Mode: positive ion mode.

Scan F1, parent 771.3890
474.227 (Intensität 0.108)
473.224 (Intensität 0.461)
356.145 (Intensität 0.187)
299.171 (Intensität 0.218)
282.143 (Intensität 0.070)
281.162 (Intensität 0.048)
241.082 (Intensität 0.040)
240.134 (Intensität 0.124) = C11H18N3O3+
229.155 (Intensität 0.097) = C11H21N2O3+
229.119 (Intensität 0.195)
228.106 (Intensität 0.048)
227.103 (Intensität 0.470)
215.139 (Intensität 0.182) = C10H19N2O3+
199.108 (Intensität 0.453) = C9H15N2O3+
186.087 (Intensität 0.199) = C7H12N3O3+
183.113 (Intensität 0.074) = C9H15N2O2+
158.093 (Intensität 0.230) = C6H12N3O2+
141.066 (Intensität 0.056) = C6H9N2O2+
136.076 (Intensität 0.038)
120.081 (Intensität 0.037)
118.086 (Intensität 0.147) = C5H12NO2+
116.071 (Intensität 0.038)
86.097 (Intensität 0.673) = C5H12N+
84.081 (Intensität 0.047) = C5H10N+
84.044 (Intensität 0.055) = C4H6NO+
72.081 (Intensität 0.118) = C4H10N+
71.069 (Intensität 0.041)
70.066 (Intensität 1.000) = C4H8N+
Call: Likely formula C33H54N8O13 ([M+H]+, ion C33H55N8O13+). Retention 138 s.

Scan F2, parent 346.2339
245.186 (Intensität 0.026)
233.150 (Intensität 0.109) = C10H21N2O4+
216.143 (Intensität 0.043)
215.139 (Intensität 0.339) = C10H19N2O3+
188.148 (Intensität 0.098)
187.144 (Intensität 1.000) = C9H19N2O2+
143.118 (Intensität 0.048) = C7H15N2O+
142.123 (Intensität 0.095) = C8H16NO+
132.102 (Intensität 0.058) = C6H14NO2+
101.071 (Intensität 0.122) = C4H9N2O+
87.100 (Intensität 0.052)
86.097 (Intensität 0.583) = C5H12N+
74.060 (Intensität 0.139) = C3H8NO+
70.065 (Intensität 0.055) = C4H8N+
Call: Tentatively Thr-Leu-Ile, CCC(C)C(NC(=O)C(CC(C)C)NC(=O)C(N)C(C)O)C(=O)O or a related isomer (C16H31N3O5, [M+H]+). Likely class: Polypeptides. Retention 136 s.
Possible structures for C16H31N3O5 [M+H]+ (probability): Thr-Ile-Ile, CCC(C)C(NC(=O)C(NC(=O)C(N)C(C)O)C(C)CC)C(=O)O 0.13 | Thr-Ile-Leu, CCC(C)C(NC(=O)C(N)C(C)O)C(=O)NC(CC(C)C)C(=O)O 0.07 | Thr-Leu-Ile, CCC(C)C(NC(=O)C(CC(C)C)NC(=O)C(N)C(C)O)C(=O)O 0.05 | none of these 0.75

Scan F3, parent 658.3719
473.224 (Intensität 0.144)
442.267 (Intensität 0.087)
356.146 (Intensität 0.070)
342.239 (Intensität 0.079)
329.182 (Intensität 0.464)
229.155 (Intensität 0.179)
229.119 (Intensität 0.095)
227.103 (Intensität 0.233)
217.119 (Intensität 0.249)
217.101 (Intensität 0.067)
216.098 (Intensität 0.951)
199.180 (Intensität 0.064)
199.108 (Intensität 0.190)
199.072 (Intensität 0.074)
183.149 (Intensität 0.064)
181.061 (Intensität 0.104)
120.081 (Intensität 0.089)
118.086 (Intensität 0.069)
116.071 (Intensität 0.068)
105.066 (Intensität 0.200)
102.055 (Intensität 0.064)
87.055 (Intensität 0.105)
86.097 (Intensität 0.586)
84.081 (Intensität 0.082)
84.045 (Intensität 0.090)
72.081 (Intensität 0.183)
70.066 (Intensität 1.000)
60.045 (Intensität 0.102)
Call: Fragments with one fitting formula: 118.086 C5H12NO2+, 116.071 C5H10NO2+, 105.066 C3H9N2O2+, 102.055 C4H8NO2+, 87.055 C3H7N2O+, 86.097 C5H12N+, 84.081 C5H10N+, 84.045 C4H6NO+, 72.081 C4H10N+, 70.066 C4H8N+, 60.045 C2H6NO+. Retention 136 s.

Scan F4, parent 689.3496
375.212 (Intensität 0.072)
244.092 (Intensität 0.097) = C9H14N3O5+
228.134 (Intensität 0.101) = C10H18N3O3+
227.175 (Intensität 0.085) = C12H23N2O2+
225.124 (Intensität 0.063) = C11H17N2O3+
216.099 (Intensität 0.063)
215.140 (Intensität 0.140)
201.123 (Intensität 0.107) = C9H17N2O3+
200.140 (Intensität 0.131) = C9H18N3O2+
199.181 (Intensität 0.086) = C11H23N2O+
197.129 (Intensität 0.062) = C10H17N2O2+
187.144 (Intensität 0.080) = C9H19N2O2+
173.129 (Intensität 0.085) = C8H17N2O2+
143.118 (Intensität 0.073) = C7H15N2O+
136.076 (Intensität 0.206) = C8H10NO+
132.102 (Intensität 0.101) = C6H14NO2+
129.066 (Intensität 0.071) = C5H9N2O2+
120.081 (Intensität 0.115)
116.071 (Intensität 0.074) = C5H10NO2+
102.055 (Intensität 0.118) = C4H8NO2+
101.071 (Intensität 0.063) = C4H9N2O+
87.055 (Intensität 0.084) = C3H7N2O+
86.097 (Intensität 1.000) = C5H12N+
84.081 (Intensität 0.075) = C5H10N+
84.045 (Intensität 0.106) = C4H6NO+
74.060 (Intensität 0.078) = C3H8NO+
72.081 (Intensität 0.281) = C4H10N+
70.065 (Intensität 0.311) = C4H8N+
Call: Tentative composition C31H50N6NaO10+. Another ion of the same compound would help confirm this. Retention 137 s.

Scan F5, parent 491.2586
306.144 (Intensität 0.069)
279.133 (Intensität 0.190) = C14H19N2O4+
278.150 (Intensität 0.060) = C14H20N3O3+
263.140 (Intensität 0.074) = C14H19N2O3+
249.129 (Intensität 0.101) = C18H17O+
243.134 (Intensität 0.163) = C11H19N2O4+
215.139 (Intensität 0.332) = C10H19N2O3+
201.123 (Intensität 0.084) = C9H17N2O3+
185.165 (Intensität 0.052) = C10H21N2O+
164.107 (Intensität 0.053) = C10H14NO+
159.092 (Intensität 0.161) = C10H11N2+
150.058 (Intensität 0.082)
136.076 (Intensität 0.157) = C8H10NO+
132.102 (Intensität 0.062) = C6H14NO2+
129.102 (Intensität 0.060) = C6H13N2O+
120.081 (Intensität 0.175)
118.086 (Intensität 0.056) = C5H12NO2+
116.071 (Intensität 0.153) = C5H10NO2+
110.071 (Intensität 0.074) = C5H8N3+
104.053 (Intensität 0.091)
102.055 (Intensität 0.088) = C4H8NO2+
96.044 (Intensität 0.075) = C5H6NO+
87.100 (Intensität 0.065)
86.097 (Intensität 1.000) = C5H12N+
84.081 (Intensität 0.120) = C5H10N+
84.045 (Intensität 0.090) = C4H6NO+
72.081 (Intensität 0.466) = C4H10N+
70.065 (Intensität 0.731) = C4H8N+
Call: Tentative composition C23H35N6O6+. Another ion of the same compound would help confirm this. Retention 138 s.

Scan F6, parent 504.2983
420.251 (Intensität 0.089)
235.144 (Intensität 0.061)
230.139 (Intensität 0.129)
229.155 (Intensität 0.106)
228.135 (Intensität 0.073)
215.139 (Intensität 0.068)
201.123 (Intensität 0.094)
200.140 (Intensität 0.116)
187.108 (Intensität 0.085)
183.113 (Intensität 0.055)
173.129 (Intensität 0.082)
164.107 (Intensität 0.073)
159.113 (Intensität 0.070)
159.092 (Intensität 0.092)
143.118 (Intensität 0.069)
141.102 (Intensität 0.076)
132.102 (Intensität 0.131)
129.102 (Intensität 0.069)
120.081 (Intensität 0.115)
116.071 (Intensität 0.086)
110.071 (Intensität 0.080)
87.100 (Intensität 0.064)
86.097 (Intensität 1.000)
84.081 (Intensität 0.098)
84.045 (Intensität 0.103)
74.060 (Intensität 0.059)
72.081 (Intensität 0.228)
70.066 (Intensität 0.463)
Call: Fragments with one fitting formula: 159.092 C10H11N2+, 116.071 C5H10NO2+, 86.097 C5H12N+, 84.081 C5H10N+, 84.045 C4H6NO+, 74.060 C3H8NO+, 72.081 C4H10N+, 70.066 C4H8N+. Retention 139 s.

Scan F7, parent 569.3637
343.197 (Intensität 0.048) = C15H27N4O5+
245.133 (Intensität 0.088)
245.113 (Intensität 0.063) = C10H17N2O5+
244.129 (Intensität 1.000) = C10H18N3O4+
228.179 (Intensität 0.021)
227.176 (Intensität 0.187) = C12H23N2O2+
227.103 (Intensität 0.066)
215.140 (Intensität 0.025)
199.181 (Intensität 0.196) = C11H23N2O+
147.077 (Intensität 0.282) = C5H11N2O3+
136.076 (Intensität 0.032)
130.050 (Intensität 0.060) = C5H8NO3+
129.102 (Intensität 0.020)
120.081 (Intensität 0.063)
116.071 (Intensität 0.050) = C5H10NO2+
110.071 (Intensität 0.045) = C5H8N3+
102.055 (Intensität 0.021)
101.071 (Intensität 0.021)
86.097 (Intensität 0.353) = C5H12N+
84.081 (Intensität 0.058) = C5H10N+
84.045 (Intensität 0.033)
74.060 (Intensität 0.020)
72.081 (Intensität 0.143) = C4H10N+
70.066 (Intensität 0.472) = C4H8N+
Call: Likely formula C27H48N6O7 ([M+H]+, ion C27H49N6O7+). A better scan would help confirm this. Retention 137 s.

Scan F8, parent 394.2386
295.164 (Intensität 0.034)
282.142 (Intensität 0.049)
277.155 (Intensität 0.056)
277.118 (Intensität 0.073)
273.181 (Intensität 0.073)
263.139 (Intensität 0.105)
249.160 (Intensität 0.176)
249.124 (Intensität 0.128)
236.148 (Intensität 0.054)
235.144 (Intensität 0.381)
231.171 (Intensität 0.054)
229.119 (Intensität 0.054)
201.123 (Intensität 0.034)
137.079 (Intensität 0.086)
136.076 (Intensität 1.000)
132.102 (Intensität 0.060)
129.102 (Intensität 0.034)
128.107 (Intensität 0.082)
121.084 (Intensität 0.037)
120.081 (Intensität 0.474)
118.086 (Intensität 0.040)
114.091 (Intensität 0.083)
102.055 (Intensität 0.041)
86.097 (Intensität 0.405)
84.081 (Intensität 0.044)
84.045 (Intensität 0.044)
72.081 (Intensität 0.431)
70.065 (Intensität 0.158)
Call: Fragments with one fitting formula: 86.097 C5H12N+, 72.081 C4H10N+, 70.065 C4H8N+. Retention 137 s.

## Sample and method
Organism: Mus musculus
Acquired on: Q Exactive
Method: C18 UHPLC, Q Exactive, positive mode
Material: feces
Strain: C57BL/6N
Dataset: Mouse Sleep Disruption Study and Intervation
